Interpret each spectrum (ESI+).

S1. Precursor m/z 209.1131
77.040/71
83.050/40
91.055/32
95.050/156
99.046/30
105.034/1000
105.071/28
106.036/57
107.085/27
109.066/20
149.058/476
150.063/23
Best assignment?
Ion formula probably C10H18NaO3+. This spectrum alone may not be enough to confirm it. tR 4.0 min.

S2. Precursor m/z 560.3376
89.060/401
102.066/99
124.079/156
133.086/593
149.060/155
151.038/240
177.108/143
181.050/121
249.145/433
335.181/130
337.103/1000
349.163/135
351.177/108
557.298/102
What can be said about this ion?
Small ions: 89.060 C4H9O2+. Often a marker: 89.060 (polyethylene glycol unit); isomers are possible. tR 4.0 min.

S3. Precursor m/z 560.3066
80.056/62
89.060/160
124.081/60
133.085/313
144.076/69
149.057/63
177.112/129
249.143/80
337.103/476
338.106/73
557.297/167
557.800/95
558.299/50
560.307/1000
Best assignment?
Small ions: 89.060 C4H9O2+. Often a marker: 89.060 (polyethylene glycol unit); isomers are possible. tR 4.0 min.

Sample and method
Organism: Homo sapiens
Acquired on: maXis
Preparation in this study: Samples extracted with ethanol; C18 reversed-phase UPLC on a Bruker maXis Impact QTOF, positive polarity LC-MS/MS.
Clinical group: healthy late preterm infant
Material: oral cavity swab
Method: C18 RP-UPLC maXis Impact positive mode
Keywords: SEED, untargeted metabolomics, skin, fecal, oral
